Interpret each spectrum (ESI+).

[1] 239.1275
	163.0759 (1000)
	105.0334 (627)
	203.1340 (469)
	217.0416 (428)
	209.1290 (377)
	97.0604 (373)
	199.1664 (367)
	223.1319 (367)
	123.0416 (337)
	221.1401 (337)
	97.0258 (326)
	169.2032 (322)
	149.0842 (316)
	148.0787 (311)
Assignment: Unknown. It comes off at 132 s.

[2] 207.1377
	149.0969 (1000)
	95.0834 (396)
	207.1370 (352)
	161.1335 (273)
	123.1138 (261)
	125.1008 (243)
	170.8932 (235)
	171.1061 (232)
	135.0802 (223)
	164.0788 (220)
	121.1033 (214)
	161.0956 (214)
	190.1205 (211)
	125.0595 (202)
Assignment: The ion is C13H19O2+. Some main peaks are unassigned, so the spectrum may be mixed. It comes off at 151 s.

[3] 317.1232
	149.0602 (1000) C9H9O2+
	197.0788 (318)
	209.0814 (311) C11H13O4+
	281.1037 (242) C14H17O6+ (loss of 2 H2O)
	263.0925 (211) C14H15O5+ (loss of 3 H2O)
	194.0562 (198) C10H10O4+•
	150.0618 (191)
	283.1534 (160)
	227.0919 (149) C11H15O5+ (loss of C3H6O3)
	299.1101 (114)
	182.0564 (99)
	251.0936 (92)
	210.0858 (89)
	185.0818 (86) C9H13O4+
Assignment: C14H21O8+; most likely C14H20O8 as [M+H]+. No structure assigned. It comes off at 140 s.

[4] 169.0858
	123.0805 (1000) C8H11O+ (loss of CH2O2)
	151.0751 (733) C9H11O2+ (loss of H2O)
	169.0850 (534) C9H13O3+ (precursor)
	95.0859 (422) C7H11+ (loss of C2H2O3)
	105.0710 (373)
	109.0653 (329) C7H9O+ (loss of C2H4O2)
	111.0422 (259)
	151.1028 (207)
	111.0820 (187)
	153.0918 (176)
	96.0843 (166)
	133.0663 (166)
	141.0901 (163) C8H13O2+ (loss of CO)
	152.0757 (161)
Assignment: C9H13O3+; most likely C9H12O3 as [M+H]+. No structure assigned. It comes off at 146 s.

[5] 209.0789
	209.0781 (1000) C9H14NaO4+ (precursor)
	149.0588 (575) C9H9O2+ (loss of H5NaO2)
	105.0333 (302) C7H5O+
	99.0441 (112) C5H7O2+
	194.0601 (91)
	95.0487 (85) C6H7O+
	193.0507 (68)
	91.0545 (63) C7H7+
	133.1007 (63)
	151.0737 (60) C7H12NaO2+ (loss of C2H2O2)
	155.1567 (60)
	191.1029 (58)
	165.0605 (56)
	178.0635 (56)
Assignment: Tentative composition C9H14NaO4+. It comes off at 140 s.

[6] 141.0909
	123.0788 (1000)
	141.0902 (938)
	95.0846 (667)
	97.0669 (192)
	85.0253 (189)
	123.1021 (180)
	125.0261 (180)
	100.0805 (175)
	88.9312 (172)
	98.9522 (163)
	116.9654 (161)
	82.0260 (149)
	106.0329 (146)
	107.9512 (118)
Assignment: The ion is C8H13O2+. It comes off at 147 s.

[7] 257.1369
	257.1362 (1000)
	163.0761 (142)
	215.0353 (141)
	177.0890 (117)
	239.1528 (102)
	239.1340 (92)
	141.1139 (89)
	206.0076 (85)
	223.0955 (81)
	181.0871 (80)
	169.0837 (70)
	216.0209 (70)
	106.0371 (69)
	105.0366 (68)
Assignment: Tentative composition C11H22NaO5+. Another ion of the same compound would help confirm this. It comes off at 165 s.

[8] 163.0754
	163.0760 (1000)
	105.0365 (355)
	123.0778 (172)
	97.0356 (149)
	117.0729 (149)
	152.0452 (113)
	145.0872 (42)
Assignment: Tentative composition C10H11O2+. A better scan would help confirm this. It comes off at 173 s.

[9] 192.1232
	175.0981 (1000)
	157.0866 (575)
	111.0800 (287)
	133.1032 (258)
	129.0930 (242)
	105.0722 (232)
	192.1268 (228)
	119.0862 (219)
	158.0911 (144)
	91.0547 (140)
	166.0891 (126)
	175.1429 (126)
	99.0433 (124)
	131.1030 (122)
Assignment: The ion is C8H18NO4+. It comes off at 162 s.

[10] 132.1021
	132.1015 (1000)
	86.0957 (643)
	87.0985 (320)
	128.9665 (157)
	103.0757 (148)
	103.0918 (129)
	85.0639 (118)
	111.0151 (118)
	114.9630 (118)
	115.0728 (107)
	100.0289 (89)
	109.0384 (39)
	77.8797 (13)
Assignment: C6H14NO2+; most likely C6H13NO2 as [M+H]+. No structure assigned. It comes off at 153 s.

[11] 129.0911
	129.0919 (1000) C7H13O2+ (precursor)
	111.0813 (712) C7H11O+ (loss of H2O)
	83.0862 (536) C6H11+ (loss of CH2O2)
	111.0464 (224)
	87.0406 (60)
Assignment: C7H13O2+; most likely C7H12O2 as [M+H]+. No structure assigned. It comes off at 131 s.
Structure candidates for C7H12O2 [M+H]+, most likely first: 1-cyclobutyl-1-hydroxypropan-2-one, CC(=O)C(O)C1CCC1 0.07; 5-propyloxolan-2-one, CCCC1CCC(=O)O1 0.07; 2,2,4-trimethyloxolan-3-one, CC1COC(C)(C)C1=O 0.06; CC1CCC(=O)OC1C 0.04; other 0.76

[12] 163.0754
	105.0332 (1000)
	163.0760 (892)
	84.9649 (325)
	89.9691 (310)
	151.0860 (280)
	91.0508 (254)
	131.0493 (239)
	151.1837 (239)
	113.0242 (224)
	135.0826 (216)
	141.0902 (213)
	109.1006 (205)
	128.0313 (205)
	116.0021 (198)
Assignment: Tentative composition C10H11O2+. May be an in-source fragment. It comes off at 140 s.

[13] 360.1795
	163.0755 (1000) C10H11O2+
	105.0337 (419) C7H5O+
	164.0768 (170)
	156.0842 (93)
	341.1880 (87)
	119.1013 (81)
	132.1073 (81)
	187.0981 (81)
	147.0885 (80)
	327.1444 (79)
	199.0597 (76) C9H11O5+
	199.1102 (75)
	230.1543 (74) C15H20NO+
	100.0785 (73)
Assignment: The ion is C20H26NO5+. A better scan would help confirm this. It comes off at 144 s.

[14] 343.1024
	181.0492 (1000) C9H9O4+
	163.0748 (460) C10H11O2+
	105.0330 (249) C7H5O+
	343.1015 (196) C15H19O9+ (precursor)
	341.1948 (138)
	325.0918 (135) C15H17O8+ (loss of H2O)
	265.1396 (129)
	199.0633 (107)
	182.0544 (100)
	164.0762 (93)
	140.0447 (86)
	199.0345 (81)
	287.1144 (81) C13H19O7+ (loss of C2O2)
	309.1305 (81)
Assignment: Tentative composition C15H19O9+. It comes off at 171 s.

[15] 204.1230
	187.0973 (1000) C9H15O4+ (loss of NH3)
	169.0862 (488) C9H13O3+ (loss of H2O + NH3)
	151.0766 (386)
	123.0806 (363) C8H11O+ (loss of CH7NO3)
	188.1013 (181)
	170.0913 (120)
	105.0671 (113)
	141.0916 (113) C8H13O2+ (loss of CH5NO2)
	185.1164 (87)
	101.0294 (66)
	99.0461 (64)
	181.1032 (63)
	109.1007 (62) C8H13+ (loss of CH5NO4)
	124.0802 (61)
Assignment: C9H18NO4+; most likely C9H14O4 as [M+NH4]+. No structure assigned. A better scan would help confirm this. It comes off at 134 s.

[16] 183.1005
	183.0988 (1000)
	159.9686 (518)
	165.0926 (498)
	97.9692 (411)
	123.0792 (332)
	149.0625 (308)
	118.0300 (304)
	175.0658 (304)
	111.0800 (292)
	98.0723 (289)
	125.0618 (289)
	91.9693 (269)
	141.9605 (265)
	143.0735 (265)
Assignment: Tentative composition C6H11N6O+. A better scan would help confirm this. Some main peaks are unassigned, so the spectrum may be mixed. It comes off at 170 s.

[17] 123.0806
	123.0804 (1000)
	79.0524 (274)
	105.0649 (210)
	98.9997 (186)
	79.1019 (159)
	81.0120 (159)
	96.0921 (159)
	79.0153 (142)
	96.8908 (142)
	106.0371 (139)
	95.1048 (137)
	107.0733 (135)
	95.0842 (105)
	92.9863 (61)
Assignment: Tentative composition C8H11O+. A better scan would help confirm this. Some main peaks are unassigned, so the spectrum may be mixed. It comes off at 138 s.

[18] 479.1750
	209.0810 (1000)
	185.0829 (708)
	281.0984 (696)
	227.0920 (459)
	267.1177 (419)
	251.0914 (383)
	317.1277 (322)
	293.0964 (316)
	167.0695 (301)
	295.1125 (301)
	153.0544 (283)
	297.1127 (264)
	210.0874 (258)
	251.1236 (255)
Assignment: The ion is C20H31O13+. A better scan would help confirm this. It comes off at 133 s.

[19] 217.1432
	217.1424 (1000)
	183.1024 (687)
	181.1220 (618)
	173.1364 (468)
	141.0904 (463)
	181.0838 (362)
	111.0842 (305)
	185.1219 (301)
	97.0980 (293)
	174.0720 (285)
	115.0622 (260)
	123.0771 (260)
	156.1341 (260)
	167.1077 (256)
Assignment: Tentative composition C11H21O4+. Some main peaks are unassigned, so the spectrum may be mixed. It comes off at 158 s.

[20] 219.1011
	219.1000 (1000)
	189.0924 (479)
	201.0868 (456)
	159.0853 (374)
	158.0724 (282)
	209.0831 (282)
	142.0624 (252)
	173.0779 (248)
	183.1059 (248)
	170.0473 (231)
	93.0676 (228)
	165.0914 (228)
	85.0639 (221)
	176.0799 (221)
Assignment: Tentative composition C13H15O3+. Some main peaks are unassigned, so the spectrum may be mixed. It comes off at 170 s.

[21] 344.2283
	163.0745 (1000) C10H11O2+
	327.2018 (801) C14H31O8+ (loss of NH3)
	133.0853 (211) C6H13O3+
	185.0778 (168)
	105.0331 (149) C7H5O+
	328.2052 (148)
	177.1142 (126) C11H15NO+•
	291.1942 (117)
	211.0715 (112)
	311.1508 (106)
	164.0798 (103)
	329.2078 (85)
	165.0972 (81)
	221.1374 (81)
Assignment: [M+NH4]+ of C14H30O8, probably heptaethylene glycol, OCCOCCOCCOCCOCCOCCOCCO. A better scan would help confirm this. It comes off at 143 s.
Structure candidates for C14H30O8 [M+NH4]+, most likely first: heptaethylene glycol, OCCOCCOCCOCCOCCOCCOCCO 0.86; other 0.14

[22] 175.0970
	175.0970 (1000) C8H15O4+ (precursor)
	157.0862 (616) C8H13O3+ (loss of H2O)
	111.0804 (200) C7H11O+ (loss of CH2O2 + H2O)
	83.0841 (88)
	158.0883 (70)
	129.0908 (54) C7H13O2+ (loss of CH2O2)
	113.0955 (50) C7H13O+ (loss of CH2O3)
	139.0748 (45) C8H11O2+ (loss of 2 H2O)
	95.0866 (28)
	112.0847 (24)
	159.1024 (22)
	131.1047 (15)
	93.0695 (15)
	130.0887 (14)
Assignment: [M+H]+ of C8H14O4, probably Suberic acid, O=C(O)CCCCCCC(=O)O. It comes off at 161 s.
Structure candidates for C8H14O4 [M+H]+, most likely first: Suberic acid, O=C(O)CCCCCCC(=O)O 0.77; other 0.23

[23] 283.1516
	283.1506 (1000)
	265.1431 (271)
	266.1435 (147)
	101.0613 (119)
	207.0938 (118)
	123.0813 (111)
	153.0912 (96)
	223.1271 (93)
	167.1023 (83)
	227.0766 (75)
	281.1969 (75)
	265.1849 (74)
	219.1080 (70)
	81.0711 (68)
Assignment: Not annotated. It comes off at 150 s.

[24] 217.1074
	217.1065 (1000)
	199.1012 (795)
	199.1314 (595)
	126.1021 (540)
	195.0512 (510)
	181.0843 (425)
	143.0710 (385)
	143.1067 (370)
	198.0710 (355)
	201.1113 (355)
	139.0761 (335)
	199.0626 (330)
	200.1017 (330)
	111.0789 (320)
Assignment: Tentative composition C10H17O5+. A better scan would help confirm this. Some main peaks are unassigned, so the spectrum may be mixed. It comes off at 130 s.

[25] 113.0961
	113.0974 (1000) C7H13O+ (precursor)
	95.0860 (863) C7H11+ (loss of H2O)
	96.0903 (174)
	93.0707 (146)
	83.0864 (135) C6H11+ (loss of CH2O)
	85.9776 (129)
	86.0569 (109)
	91.0547 (94)
Assignment: C7H13O+; most likely C7H12O as [M+H]+. No structure assigned. It comes off at 161 s.
Structure candidates for C7H12O [M+H]+, most likely first: 2-methylcyclohexanone, CC1CCCCC1=O 0.13; other 0.87

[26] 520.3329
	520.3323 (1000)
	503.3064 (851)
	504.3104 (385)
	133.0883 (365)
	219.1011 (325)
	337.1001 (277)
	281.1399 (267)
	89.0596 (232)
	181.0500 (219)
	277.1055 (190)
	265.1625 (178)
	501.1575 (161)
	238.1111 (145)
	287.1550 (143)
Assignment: Tentative composition C22H50NO12+. A better scan would help confirm this. It comes off at 169 s.

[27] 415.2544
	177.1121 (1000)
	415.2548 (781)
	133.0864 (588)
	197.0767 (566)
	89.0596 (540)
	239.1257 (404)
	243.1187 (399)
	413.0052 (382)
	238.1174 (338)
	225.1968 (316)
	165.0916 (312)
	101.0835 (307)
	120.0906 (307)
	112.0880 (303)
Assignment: Tentative composition C18H39O10+. A better scan would help confirm this. Some main peaks are unassigned, so the spectrum may be mixed. It comes off at 159 s.

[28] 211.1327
	149.0599 (1000) C9H9O2+ (loss of C3H10O)
	105.0332 (611) C7H5O+
	123.0474 (127)
	150.0639 (116)
	99.0465 (112)
	153.0925 (100)
	193.0831 (90)
	109.0623 (77)
	151.1070 (73)
	93.0744 (63)
	165.0880 (63)
	169.1363 (61)
	194.1515 (57)
	95.0493 (57) C6H7O+
Assignment: C12H19O3+; most likely C12H18O3 as [M+H]+. No structure assigned. It comes off at 145 s.

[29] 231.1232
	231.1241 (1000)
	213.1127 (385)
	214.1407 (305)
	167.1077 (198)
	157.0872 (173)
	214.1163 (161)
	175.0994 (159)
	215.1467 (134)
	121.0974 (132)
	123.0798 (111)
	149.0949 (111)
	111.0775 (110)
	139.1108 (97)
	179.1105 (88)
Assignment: Tentative composition C11H19O5+. It comes off at 157 s.

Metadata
Sample origin: Homo sapiens
Mass spectrometer: maXis
Preparation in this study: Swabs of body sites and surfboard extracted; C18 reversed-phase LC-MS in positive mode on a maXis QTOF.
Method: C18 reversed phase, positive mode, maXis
Material: skin swab: Chest
Dataset: Surferbiome Ireland
MassIVE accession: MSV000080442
